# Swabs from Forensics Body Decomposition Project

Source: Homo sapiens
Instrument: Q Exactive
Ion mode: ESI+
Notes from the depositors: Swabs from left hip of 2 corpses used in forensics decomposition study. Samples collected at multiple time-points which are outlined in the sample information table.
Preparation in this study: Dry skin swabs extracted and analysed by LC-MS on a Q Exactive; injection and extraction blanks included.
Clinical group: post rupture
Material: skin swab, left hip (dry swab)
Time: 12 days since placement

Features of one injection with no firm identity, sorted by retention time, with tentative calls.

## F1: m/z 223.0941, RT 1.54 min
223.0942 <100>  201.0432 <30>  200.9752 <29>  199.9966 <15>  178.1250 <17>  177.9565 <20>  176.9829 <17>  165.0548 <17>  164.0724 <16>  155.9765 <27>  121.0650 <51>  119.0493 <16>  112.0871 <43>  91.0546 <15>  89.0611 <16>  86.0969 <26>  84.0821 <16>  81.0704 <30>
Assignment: Small ions: 112.0871 C5H10N3+, 86.0969 C5H12N+, 81.0704 C6H9+. Commonly read as 86.0969 (leucine or isoleucine immonium), though other structures fit.

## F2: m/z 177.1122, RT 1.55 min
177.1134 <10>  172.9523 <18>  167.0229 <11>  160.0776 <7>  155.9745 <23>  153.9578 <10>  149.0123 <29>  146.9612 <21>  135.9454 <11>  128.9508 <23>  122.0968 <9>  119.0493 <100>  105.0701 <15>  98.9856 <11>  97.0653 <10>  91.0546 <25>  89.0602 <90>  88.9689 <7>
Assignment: Tentative composition C8H17O4+. Some main peaks are unassigned, so the spectrum may be mixed.

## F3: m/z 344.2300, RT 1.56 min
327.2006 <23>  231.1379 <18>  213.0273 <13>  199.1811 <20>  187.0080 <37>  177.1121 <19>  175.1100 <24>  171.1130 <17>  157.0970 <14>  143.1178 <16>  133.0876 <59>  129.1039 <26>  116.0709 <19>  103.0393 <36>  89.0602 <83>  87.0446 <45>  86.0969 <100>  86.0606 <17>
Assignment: Small ions: 116.0709 C5H10NO2+, 103.0393 C4H7O3+, 89.0602 C4H9O2+, 87.0446 C4H7O2+, 86.0969 C5H12N+, 86.0606 C4H8NO+. Commonly read as 89.0602 (polyethylene glycol unit), 86.0969 (leucine or isoleucine immonium), though other structures fit.

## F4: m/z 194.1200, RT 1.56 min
194.1174 <100>(C11H16NO2+ (precursor))  175.1196 <2>  172.9530 <4>  170.9731 <4>  141.9724 <2>  136.0474 <5>  135.0440 <50>(C8H7O2+ loss of C3H9N)  133.0859 <9>  130.0863 <2>(C6H12NO2+ loss of C5H4)  129.1024 <2>  113.0348 <2>  107.0705 <3>  107.0494 <3>(C7H7O+ loss of C4H9NO)  105.0702 <5>(C8H9+ loss of C3H7NO2)  93.0703 <3>(C7H9+)  89.0602 <32>  86.0970 <8>(C5H12N+)  84.0814 <5>(C5H10N+)
Assignment: C11H16NO2+; most likely C11H15NO2 as [M+H]+. No structure assigned. Confidence 0.87.

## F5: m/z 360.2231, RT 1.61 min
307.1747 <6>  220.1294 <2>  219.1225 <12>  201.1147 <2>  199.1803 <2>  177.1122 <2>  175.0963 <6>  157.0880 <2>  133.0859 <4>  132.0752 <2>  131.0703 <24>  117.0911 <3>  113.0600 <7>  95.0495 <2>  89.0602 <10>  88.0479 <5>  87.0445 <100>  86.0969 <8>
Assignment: Small ions: 113.0600 C6H9O2+, 89.0602 C4H9O2+, 87.0445 C4H7O2+, 86.0969 C5H12N+.

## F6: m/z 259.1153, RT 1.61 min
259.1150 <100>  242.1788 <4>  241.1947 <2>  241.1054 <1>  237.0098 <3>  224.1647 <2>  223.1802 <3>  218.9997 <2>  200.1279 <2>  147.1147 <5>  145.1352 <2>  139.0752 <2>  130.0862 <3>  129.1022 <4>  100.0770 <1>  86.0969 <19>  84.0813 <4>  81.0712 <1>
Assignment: Small ions: 86.0969 C5H12N+, 84.0813 C5H10N+. Commonly read as 86.0969 (leucine or isoleucine immonium), 84.0813 (lysine or pipecolate immonium), though other structures fit.

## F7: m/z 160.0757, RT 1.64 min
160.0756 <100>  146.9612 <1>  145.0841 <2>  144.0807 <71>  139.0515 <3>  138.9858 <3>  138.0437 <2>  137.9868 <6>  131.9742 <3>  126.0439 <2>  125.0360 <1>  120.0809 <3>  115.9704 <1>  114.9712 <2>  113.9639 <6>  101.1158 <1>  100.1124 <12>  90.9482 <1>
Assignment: Small ions: 144.0807 C10H10N+. Tentative formulas, best first: C10H10NO+ (30% of fragment height).

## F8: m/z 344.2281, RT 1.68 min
328.2044 <7>  327.2008 <34>(C14H31O8+ loss of NH3)  283.1746 <3>  239.1488 <3>  221.1381 <3>  189.1232 <2>  177.1120 <18>(C8H17O4+ from *CCOCCOCCOCCO)  143.1175 <2>  134.0893 <5>  133.0859 <68>  131.0703 <2>  129.1022 <2>  107.0706 <2>  103.0393 <7>(C4H7O3+)  90.0634 <5>  89.0602 <100>(C4H9O2+ from *CCOCCO)  87.0445 <11>(C4H7O2+)  86.0969 <8>
Assignment: [M+NH4]+ of C14H30O8, probably heptaethylene glycol, OCCOCCOCCOCCOCCOCCOCCO. Class: Organooxygen compounds. Confidence 0.81.
Candidates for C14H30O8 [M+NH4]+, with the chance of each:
heptaethylene glycol, OCCOCCOCCOCCOCCOCCOCCO 81%
none of these 19%

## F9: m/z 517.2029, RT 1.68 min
517.2039 <100>(C18H39NaO13P+ (precursor))  500.1954 <8>  499.1913 <26>(C18H37NaO12P+ loss of H2O)  453.2404 <3>  439.2393 <3>  438.2388 <23>  437.2353 <94>(C18H38NaO10+ loss of HPO3)  437.1495 <3>  420.2272 <3>  419.2249 <15>(C18H36NaO9+ loss of H3PO4)  411.1395 <4>(C14H29NaO10P+)  391.2007 <3>  375.1986 <4>(C16H32NaO8+)  347.1739 <3>  331.1730 <4>  303.1424 <3>  261.1304 <4>  259.1193 <3>
Assignment: C18H39NaO13P+; most likely C18H39O13P as [M+Na]+. No structure assigned. Confidence 0.88.
Candidates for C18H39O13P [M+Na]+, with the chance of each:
O=P(O)(O)OCCOCCOCCOCCOCCOCCOCCOCCOCCO (in silico) 16%
none of these 84%

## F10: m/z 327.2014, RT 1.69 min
327.2011 <8>(C14H31O8+ (precursor))  283.1748 <2>  265.1279 <2>  239.1485 <2>  213.1596 <3>  185.1646 <6>  178.1152 <1>  177.1119 <12>(C8H17O4+ from *CCOCCOCCOCCO)  134.0892 <5>  133.0859 <56>  116.0707 <10>  107.0706 <2>  103.0757 <2>  103.0393 <10>(C4H7O3+)  90.0634 <5>  89.0602 <100>(C4H9O2+ from *CCOCCO)  87.0445 <4>  86.0969 <6>
Assignment: [M+H]+ of C14H30O8, probably heptaethylene glycol, OCCOCCOCCOCCOCCOCCOCCO. Class: Organooxygen compounds. Confidence 0.83.
Candidates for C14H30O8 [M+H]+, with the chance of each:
heptaethylene glycol, OCCOCCOCCOCCOCCOCCOCCO 83%
none of these 17%

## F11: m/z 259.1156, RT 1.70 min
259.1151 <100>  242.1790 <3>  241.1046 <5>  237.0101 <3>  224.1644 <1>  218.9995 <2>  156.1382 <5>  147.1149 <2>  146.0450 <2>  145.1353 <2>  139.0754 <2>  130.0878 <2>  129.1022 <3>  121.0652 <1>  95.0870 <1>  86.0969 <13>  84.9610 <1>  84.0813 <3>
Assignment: Small ions: 121.0652 C8H9O+, 86.0969 C5H12N+, 84.0813 C5H10N+. Commonly read as 86.0969 (leucine or isoleucine immonium), 84.0813 (lysine or pipecolate immonium), though other structures fit.

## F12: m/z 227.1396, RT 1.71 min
227.1393 <100>(C11H19N2O3+ (precursor))  211.1475 <4>  210.1485 <6>  199.1441 <7>(C10H19N2O2+ loss of CO)  182.1565 <3>  155.0701 <3>(C8H11O3+ loss of C3H8N2)  121.0663 <4>  116.0708 <7>(C5H10NO2+)  114.0916 <7>(C6H12NO+)  114.0552 <13>(C5H8NO2+)  113.9638 <6>  105.0702 <13>(C8H9+)  95.0869 <3>  87.1003 <4>  86.0969 <65>(C5H12N+)  86.0605 <18>(C4H8NO+)  84.0814 <4>(C5H10N+)  81.0705 <3>(C6H9+)
Assignment: Tentative composition C11H19N2O3+. Class: Carboxylic acids and derivatives. Confidence 0.73.

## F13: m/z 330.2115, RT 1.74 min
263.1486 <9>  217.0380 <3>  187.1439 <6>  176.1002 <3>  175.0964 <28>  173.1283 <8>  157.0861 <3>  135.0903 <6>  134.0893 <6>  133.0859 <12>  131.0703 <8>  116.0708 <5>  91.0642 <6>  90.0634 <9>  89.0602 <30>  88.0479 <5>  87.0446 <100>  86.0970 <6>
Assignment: Small ions: 116.0708 C5H10NO2+, 89.0602 C4H9O2+, 87.0446 C4H7O2+, 86.0970 C5H12N+. Commonly read as 89.0602 (polyethylene glycol unit), though other structures fit.

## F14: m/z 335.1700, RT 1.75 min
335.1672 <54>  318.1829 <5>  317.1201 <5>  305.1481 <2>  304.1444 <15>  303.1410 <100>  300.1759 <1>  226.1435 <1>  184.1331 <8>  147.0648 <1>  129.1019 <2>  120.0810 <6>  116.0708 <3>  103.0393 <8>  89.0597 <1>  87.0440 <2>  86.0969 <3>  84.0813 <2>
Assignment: Small ions: 120.0810 C8H10N+, 103.0393 C4H7O3+.

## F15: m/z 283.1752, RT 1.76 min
267.1437 <12>(C11H23O7+ loss of CH4)  247.2418 <9>  239.1486 <56>(C10H23O6+ loss of C2H4O)  177.1119 <11>(C8H17O4+ from *CCOCCOCCOCCO)  149.1324 <7>(C11H17+)  135.1169 <9>(C10H15+)  133.0859 <68>  121.1013 <8>  117.0547 <6>(C5H9O3+)  114.0664 <13>  109.1015 <6>(C8H13+)  107.0858 <7>(C8H11+)  97.1016 <9>(C7H13+)  95.0860 <10>(C7H11+)  89.0602 <100>(C4H9O2+ from *CCOCCO)  85.1017 <7>(C6H13+)  83.0861 <11>(C6H11+)  81.0704 <11>(C6H9+)
Assignment: [M+H]+ of C12H26O7, probably Hexaethylene glycol, OCCOCCOCCOCCOCCOCCO. Confidence 0.80.
Candidates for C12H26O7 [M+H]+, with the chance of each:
Hexaethylene glycol, OCCOCCOCCOCCOCCOCCO 80%
none of these 20%
